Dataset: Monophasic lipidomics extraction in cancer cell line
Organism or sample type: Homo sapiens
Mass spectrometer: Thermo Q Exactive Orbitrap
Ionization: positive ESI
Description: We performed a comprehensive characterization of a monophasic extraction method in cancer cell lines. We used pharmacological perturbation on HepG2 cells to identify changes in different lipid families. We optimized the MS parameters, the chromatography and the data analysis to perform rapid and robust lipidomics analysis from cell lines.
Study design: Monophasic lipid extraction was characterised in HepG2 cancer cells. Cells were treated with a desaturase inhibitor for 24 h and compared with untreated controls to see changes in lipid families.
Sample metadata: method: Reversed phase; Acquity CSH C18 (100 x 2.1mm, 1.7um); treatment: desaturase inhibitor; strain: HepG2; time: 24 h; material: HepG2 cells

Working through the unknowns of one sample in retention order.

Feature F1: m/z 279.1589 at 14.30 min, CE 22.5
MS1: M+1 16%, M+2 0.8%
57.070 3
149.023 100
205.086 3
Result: Likely formula C16H22O4 ([M+H]+, ion C16H23O4+). Likely class: Benzene and substituted derivatives. Confidence 0.72.
Ranked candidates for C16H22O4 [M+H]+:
Dibutyl phthalate, CCCCOC(=O)c1ccccc1C(=O)OCCCC, p=0.44
Diisobutyl phthalate, CC(C)COC(=O)c1ccccc1C(=O)OCC(C)C, p=0.08
Butyl isobutyl phthalate, CCCCOC(=O)c1ccccc1C(=O)OCC(C)C, p=0.07
Octyl hydrogen phthalate, CCCCCCCCOC(=O)c1ccccc1C(=O)O, p=0.06
not listed, p=0.35

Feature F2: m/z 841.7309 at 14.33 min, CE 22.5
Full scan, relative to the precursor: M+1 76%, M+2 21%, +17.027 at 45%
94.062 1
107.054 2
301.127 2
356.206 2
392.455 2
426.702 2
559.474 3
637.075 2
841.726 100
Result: Ion formula C52H98NaO6+; adduct and structure open. This ion alone may not settle the call.

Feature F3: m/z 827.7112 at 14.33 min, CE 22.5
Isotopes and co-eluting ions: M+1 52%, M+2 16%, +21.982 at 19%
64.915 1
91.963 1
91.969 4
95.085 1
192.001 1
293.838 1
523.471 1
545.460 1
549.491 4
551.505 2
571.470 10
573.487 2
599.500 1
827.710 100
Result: Peaks explained: 571.470 C35H64NaO4+, 549.491 C35H65O4+. Likely formula C51H96O6 ([M+Na]+, ion C51H96NaO6+). Likely class: Glycerolipids. Confidence 0.84.

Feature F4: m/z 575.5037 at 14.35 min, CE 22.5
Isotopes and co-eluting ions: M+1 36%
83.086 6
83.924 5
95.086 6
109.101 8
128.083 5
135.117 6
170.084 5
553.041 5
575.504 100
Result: Tentative composition C37H67O4+. Confidence 0.56.

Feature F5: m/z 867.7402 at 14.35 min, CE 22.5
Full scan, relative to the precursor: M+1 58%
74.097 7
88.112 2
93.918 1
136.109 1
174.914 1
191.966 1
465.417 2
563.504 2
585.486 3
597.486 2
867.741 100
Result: Ion formula C54H100NaO6+; adduct and structure open. This ion alone may not settle the call.

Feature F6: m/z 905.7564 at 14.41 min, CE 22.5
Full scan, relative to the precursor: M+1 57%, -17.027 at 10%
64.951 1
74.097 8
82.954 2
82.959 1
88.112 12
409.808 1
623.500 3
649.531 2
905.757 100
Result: Ion formula C57H102NaO6+; adduct and structure open. This scan alone may not settle the call.

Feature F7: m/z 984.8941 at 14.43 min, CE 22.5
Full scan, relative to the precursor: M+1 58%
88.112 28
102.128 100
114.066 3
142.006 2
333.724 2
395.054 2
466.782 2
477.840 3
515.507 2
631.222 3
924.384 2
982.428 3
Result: Tentative composition C63H118NO6+. This scan alone may not settle the call. Confidence 0.84.

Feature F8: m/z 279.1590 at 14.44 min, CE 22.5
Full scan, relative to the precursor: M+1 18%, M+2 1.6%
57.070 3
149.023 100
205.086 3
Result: Likely formula C16H22O4 ([M+H]+, ion C16H23O4+). Likely class: Benzene and substituted derivatives. Confidence 0.77.
Ranked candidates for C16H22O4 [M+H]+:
Dibutyl phthalate, CCCCOC(=O)c1ccccc1C(=O)OCCCC, p=0.44
Diisobutyl phthalate, CC(C)COC(=O)c1ccccc1C(=O)OCC(C)C, p=0.09
Butyl isobutyl phthalate, CCCCOC(=O)c1ccccc1C(=O)OCC(C)C, p=0.07
Octyl hydrogen phthalate, CCCCCCCCOC(=O)c1ccccc1C(=O)O, p=0.06
not listed, p=0.34

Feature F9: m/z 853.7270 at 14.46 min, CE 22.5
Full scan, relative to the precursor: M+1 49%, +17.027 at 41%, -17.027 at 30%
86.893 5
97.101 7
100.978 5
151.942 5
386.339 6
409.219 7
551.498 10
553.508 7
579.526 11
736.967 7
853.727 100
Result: Ion formula C53H98NaO6+; adduct and structure open. This scan alone may not settle the call.

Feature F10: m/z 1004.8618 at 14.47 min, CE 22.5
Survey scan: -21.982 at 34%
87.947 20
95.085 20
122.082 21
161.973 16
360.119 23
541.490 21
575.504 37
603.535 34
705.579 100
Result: Main product ions: 705.579 C47H77O4+, 603.535 C39H71O4+, 575.504 C37H67O4+, 95.085 C7H11+. Tentative composition C65H114NO6+. Likely class: Glycerolipids. Confidence 0.77.

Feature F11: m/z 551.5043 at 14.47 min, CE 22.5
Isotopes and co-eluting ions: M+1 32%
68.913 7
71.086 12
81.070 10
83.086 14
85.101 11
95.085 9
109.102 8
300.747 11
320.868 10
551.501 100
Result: Likely formula C35H68O5 ([M+H-H2O]+, ion C35H67O4+). Likely class: Glycerolipids. Confidence 0.82.

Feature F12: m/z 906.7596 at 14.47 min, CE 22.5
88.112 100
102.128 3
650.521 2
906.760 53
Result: Ion formula C57H102NaO6+; adduct and structure open. What was isolated is the M+1 isotope of that ion. The spectrum may be mixed.

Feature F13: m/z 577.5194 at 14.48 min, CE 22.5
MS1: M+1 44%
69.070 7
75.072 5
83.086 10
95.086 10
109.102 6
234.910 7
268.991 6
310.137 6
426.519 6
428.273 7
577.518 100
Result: Ion formula C37H69O4+; adduct and structure open. This scan alone may not settle the call.

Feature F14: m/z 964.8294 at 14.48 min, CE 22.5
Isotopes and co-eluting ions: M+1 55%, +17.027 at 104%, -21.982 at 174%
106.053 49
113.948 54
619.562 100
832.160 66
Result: Tentative composition C62H110NO6+. This scan alone may not settle the call. Some main peaks are unassigned, so the spectrum may be mixed.

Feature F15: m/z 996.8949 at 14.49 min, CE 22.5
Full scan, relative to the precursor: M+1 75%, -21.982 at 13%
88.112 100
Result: Tentative composition C64H118NO6+. Confidence 0.72.

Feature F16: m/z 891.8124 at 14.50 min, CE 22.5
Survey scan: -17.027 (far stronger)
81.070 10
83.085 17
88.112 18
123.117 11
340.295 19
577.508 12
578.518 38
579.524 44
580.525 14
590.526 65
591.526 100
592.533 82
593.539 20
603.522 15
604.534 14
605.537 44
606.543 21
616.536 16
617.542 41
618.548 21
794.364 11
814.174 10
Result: Tentative composition C58H108NaO4+. This ion alone may not settle the call. Some main peaks are unassigned, so the spectrum may be mixed.

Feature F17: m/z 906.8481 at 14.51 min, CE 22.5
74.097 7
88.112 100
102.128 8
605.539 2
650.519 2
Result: Tentative composition C57H112NO6+. Confidence 0.83. The spectrum may be mixed.

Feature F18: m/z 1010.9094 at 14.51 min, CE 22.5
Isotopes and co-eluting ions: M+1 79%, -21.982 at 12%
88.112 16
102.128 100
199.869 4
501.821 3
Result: Tentative composition C65H120NO6+. This scan alone may not settle the call. Confidence 0.70.

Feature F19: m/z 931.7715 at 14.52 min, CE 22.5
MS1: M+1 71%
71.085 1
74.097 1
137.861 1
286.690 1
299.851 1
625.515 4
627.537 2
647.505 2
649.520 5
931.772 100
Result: Tentative composition C59H104NaO6+.

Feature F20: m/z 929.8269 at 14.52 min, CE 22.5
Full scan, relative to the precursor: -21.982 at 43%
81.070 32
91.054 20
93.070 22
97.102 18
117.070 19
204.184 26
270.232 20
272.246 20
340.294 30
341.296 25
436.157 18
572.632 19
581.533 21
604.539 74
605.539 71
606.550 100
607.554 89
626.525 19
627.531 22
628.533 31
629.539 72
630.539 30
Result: Ion formula C58H109N2O6+; adduct and structure open. This ion alone may not settle the call. Confidence 0.98.

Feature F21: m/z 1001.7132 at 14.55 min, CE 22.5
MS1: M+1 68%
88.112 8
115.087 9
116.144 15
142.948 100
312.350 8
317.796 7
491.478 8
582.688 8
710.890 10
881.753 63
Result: Low-mass fragments fit 116.144 C7H18N+, 115.087 C5H11N2O+, 88.112 C5H14N+.

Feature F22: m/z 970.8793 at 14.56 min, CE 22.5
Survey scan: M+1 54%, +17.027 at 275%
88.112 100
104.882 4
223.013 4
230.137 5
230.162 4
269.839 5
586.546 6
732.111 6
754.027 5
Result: Tentative composition C62H116NO6+. Confidence 0.73.
